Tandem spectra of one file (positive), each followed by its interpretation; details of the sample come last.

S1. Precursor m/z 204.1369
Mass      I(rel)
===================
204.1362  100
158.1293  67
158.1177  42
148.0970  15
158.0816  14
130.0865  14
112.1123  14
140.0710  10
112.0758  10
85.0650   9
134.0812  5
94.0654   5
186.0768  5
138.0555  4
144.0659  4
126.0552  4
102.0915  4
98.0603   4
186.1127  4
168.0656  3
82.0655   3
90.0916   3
Low-mass fragments fit 112.1123 C7H14N+, 112.0758 C6H10NO+, 102.0915 C5H12NO+, 98.0603 C5H8NO+, 94.0654 C6H8N+, 85.0650 C5H9O+. Eluted at 37 s.

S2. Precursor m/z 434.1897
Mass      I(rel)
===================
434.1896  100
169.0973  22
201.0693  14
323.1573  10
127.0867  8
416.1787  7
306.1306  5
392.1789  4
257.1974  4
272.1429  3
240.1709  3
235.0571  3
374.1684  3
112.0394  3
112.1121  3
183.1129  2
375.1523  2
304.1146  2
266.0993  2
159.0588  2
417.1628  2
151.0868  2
Main product ions: 323.1573 C12H27N4O2S2+, 169.0973 C8H13N2O2+, 127.0867 C6H11N2O+. C17H32N5O4S2+; most likely C17H31N5O4S2 as [M+H]+. No structure assigned. Eluted at 44 s.

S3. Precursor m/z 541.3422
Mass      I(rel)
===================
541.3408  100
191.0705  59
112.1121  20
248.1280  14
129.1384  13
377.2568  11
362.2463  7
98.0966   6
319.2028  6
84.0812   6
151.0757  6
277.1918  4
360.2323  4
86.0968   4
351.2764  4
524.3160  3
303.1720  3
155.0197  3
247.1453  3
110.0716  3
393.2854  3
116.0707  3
Assigned ions: 248.1280 C14H18NO3+, 191.0705 C11H11O3+, 129.1384 C7H17N2+, 112.1121 C7H14N+. C30H45N4O5+; most likely C30H44N4O5 as [M+H]+. No structure assigned. Eluted at 127 s.

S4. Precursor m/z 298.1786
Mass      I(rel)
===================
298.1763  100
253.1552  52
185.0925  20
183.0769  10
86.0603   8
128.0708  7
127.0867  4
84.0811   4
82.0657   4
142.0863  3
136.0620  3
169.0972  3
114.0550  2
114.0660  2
Low-mass fragments fit 142.0863 C7H12NO2+, 136.0620 C5H6N5+, 128.0708 C6H10NO2+, 86.0603 C4H8NO+, 84.0811 C5H10N+, 82.0657 C5H8N+. Eluted at 37 s.

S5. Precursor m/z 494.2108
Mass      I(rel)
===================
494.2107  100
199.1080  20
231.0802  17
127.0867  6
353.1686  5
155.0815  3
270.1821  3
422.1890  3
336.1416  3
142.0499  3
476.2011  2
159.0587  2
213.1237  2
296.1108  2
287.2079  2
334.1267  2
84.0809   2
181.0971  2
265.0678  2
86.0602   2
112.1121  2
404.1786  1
Formula candidates: C27H32N3O4S+, score 0.79. The first would be C27H31N3O4S as [M+H]+. Mass differences fit H2O to 476.2011. Low-mass fragments fit 155.0815 C7H11N2O2+, 142.0499 C6H8NO3+, 127.0867 C6H11N2O+, 112.1121 C7H14N+, 86.0602 C4H8NO+, 84.0809 C5H10N+. Eluted at 41 s.

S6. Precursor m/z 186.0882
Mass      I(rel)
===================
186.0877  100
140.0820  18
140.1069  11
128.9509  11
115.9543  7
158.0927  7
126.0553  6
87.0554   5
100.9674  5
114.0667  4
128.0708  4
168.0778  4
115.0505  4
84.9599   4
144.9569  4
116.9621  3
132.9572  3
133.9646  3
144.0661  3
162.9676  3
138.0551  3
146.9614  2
Ion formula probably C7H12N3O3+. The call may need more than this one scan. Eluted at 31 s.

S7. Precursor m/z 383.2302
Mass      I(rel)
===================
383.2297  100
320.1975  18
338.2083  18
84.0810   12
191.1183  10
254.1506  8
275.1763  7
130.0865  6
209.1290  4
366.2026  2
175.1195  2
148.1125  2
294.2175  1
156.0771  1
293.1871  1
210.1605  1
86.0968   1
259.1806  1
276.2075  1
Fragment formulas: 338.2083 C17H28N3O4+, 320.1975 C17H26N3O3+. C18H31N4O5+; most likely C18H30N4O5 as [M+H]+. No structure assigned. Eluted at 35 s.

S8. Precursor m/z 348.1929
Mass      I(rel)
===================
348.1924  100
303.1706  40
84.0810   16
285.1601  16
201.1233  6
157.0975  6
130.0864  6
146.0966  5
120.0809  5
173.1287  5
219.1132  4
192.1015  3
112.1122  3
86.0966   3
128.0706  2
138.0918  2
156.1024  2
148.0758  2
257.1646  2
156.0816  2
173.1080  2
Formula candidates: C18H26N3O4+, score 0.54. The first would be C18H25N3O4 as [M+H]+. Mass differences fit CH3NO to 303.1706. Low-mass fragments fit 173.1287 C8H17N2O2+, 157.0975 C7H13N2O2+, 146.0966 C10H12N+, 130.0864 C6H12NO2+, 120.0809 C8H10N+, 112.1122 C7H14N+, 86.0966 C5H12N+, 84.0810 C5H10N+. Eluted at 123 s.

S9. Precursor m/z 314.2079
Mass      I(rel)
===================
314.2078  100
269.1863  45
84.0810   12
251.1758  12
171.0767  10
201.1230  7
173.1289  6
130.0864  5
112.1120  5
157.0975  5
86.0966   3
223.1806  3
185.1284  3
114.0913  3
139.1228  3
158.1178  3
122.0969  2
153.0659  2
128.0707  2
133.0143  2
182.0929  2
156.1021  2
C15H28N3O4+; most likely C15H27N3O4 as [M+H]+. No structure assigned. A better scan would help confirm this. Eluted at 118 s.

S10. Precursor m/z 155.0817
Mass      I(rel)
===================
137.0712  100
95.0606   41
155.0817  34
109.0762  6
C7H11N2O2+; most likely C7H10N2O2 as [M+H]+. No structure assigned. Eluted at 34 s.

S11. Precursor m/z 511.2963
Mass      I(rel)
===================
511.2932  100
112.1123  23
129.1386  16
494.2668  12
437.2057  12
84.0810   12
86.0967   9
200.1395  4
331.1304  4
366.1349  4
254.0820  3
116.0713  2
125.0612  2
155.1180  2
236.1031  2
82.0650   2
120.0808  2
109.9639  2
Low-mass fragments fit 155.1180 C8H15N2O+, 129.1386 C7H17N2+, 120.0808 C8H10N+, 116.0713 C5H10NO2+, 112.1123 C7H14N+, 86.0967 C5H12N+, 84.0810 C5H10N+, 82.0650 C5H8N+. Eluted at 124 s.

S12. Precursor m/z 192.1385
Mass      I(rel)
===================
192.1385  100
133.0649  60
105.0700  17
Ion formula probably C12H18NO+. The call may need more than this one scan. Eluted at 64 s.

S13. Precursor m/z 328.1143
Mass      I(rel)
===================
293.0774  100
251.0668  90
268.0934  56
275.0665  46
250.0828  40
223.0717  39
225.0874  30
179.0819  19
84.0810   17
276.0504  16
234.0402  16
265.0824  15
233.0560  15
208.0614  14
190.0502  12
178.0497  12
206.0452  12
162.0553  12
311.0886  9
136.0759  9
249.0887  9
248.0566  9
Likely metal adduct ion. Eluted at 35 s.

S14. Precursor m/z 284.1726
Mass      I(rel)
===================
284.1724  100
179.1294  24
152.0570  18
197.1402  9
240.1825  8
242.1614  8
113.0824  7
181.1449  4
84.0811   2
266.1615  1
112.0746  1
Mass differences fit C2H2O to 242.1614, CO2 to 240.1825. Low-mass fragments fit 113.0824 C4H9N4+, 84.0811 C5H10N+. Eluted at 43 s.

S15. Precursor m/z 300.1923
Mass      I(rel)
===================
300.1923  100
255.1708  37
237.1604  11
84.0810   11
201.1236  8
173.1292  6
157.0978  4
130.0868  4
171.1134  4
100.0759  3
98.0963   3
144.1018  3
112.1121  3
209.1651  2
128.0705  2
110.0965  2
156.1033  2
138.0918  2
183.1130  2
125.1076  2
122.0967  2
Ion formula probably C14H26N3O4+. The call may need more than this one scan. Eluted at 50 s.

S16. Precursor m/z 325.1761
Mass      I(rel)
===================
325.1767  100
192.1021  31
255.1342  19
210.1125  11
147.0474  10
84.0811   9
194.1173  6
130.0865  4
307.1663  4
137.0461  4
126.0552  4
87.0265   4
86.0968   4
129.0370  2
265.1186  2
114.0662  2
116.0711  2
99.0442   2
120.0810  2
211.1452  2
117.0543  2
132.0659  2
Ion formula probably C16H25N2O5+. The call may need more than this one scan. Eluted at 124 s.

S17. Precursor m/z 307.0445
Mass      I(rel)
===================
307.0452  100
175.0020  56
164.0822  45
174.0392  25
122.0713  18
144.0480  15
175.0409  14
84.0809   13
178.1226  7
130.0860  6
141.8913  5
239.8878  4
Formula candidates: C8H12N4O7P+, score 0.16. Mass differences fit C5H8O4 to 175.0020. Low-mass fragments fit 122.0713 C6H8N3+, 84.0809 C5H10N+. Eluted at 41 s.

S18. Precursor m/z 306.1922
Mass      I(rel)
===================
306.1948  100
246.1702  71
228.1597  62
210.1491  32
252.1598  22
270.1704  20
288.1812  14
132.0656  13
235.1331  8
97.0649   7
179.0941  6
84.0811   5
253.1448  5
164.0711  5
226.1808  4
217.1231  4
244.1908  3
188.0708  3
Formula candidates: C14H28NO6+, score 0.88. The first would be C14H27NO6 as [M+H]+. Assuming C14H28NO6+: fragments: 288.1812 C14H26NO5+, 270.1704 C14H24NO4+, 252.1598 C14H22NO3+, 246.1702 C12H24NO4+, 228.1597 C12H22NO3+, 210.1491 C12H20NO2+. Mass differences fit H2O to 288.1812, 2 H2O to 270.1704, 3 H2O to 252.1598, C2H4O2 to 246.1702. Eluted at 126 s.

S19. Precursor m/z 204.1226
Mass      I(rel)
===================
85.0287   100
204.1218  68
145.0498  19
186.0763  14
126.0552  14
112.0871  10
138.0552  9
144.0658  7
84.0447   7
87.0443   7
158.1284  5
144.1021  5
Formula candidates: C9H18NO4+, score 0.85. The first would be C9H17NO4 as [M+H]+. Assuming C9H18NO4+: fragment formulas: 145.0498 C6H9O4+, 138.0552 C7H8NO2+, 126.0552 C6H8NO2+, 85.0287 C4H5O2+. Mass differences fit C3H9N to 145.0498. Eluted at 35 s.

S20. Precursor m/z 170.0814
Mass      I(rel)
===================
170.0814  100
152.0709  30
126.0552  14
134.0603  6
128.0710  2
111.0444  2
Assigned ions: 152.0709 C8H10NO2+, 134.0603 C8H8NO+, 128.0710 C6H10NO2+, 126.0552 C6H8NO2+. Likely pyridoxine, Cc1ncc(CO)c(CO)c1O (C8H11NO3, [M+H]+). Eluted at 35 s.
Ranked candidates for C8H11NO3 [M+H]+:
- 0.77 pyridoxine, Cc1ncc(CO)c(CO)c1O
- 0.23 something else

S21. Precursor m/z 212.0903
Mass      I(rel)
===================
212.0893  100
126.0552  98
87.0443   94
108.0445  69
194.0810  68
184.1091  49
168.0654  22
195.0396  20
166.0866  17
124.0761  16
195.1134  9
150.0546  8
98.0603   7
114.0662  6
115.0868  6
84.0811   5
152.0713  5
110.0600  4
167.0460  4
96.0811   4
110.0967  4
Mass differences fit H2O to 194.0810. Low-mass fragments fit 126.0552 C6H8NO2+, 124.0761 C7H10NO+, 108.0445 C6H6NO+, 98.0603 C5H8NO+, 87.0443 C4H7O2+, 84.0811 C5H10N+. Eluted at 36 s.

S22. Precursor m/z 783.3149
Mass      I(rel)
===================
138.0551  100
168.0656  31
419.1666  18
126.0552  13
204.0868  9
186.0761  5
Low-mass fragments fit 168.0656 C8H10NO3+, 138.0551 C7H8NO2+, 126.0552 C6H8NO2+. Eluted at 122 s.

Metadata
Species: Mus musculus
Mass spectrometer: Q Exactive
Method: LC-MS/MS positive mode, Q Exactive, C18
Material: feces
Extract: 50% methanol in water
Dataset: Sex differences in HCC mouse fecal
Keywords: bile acids, cholestasis, sex differences, fecal
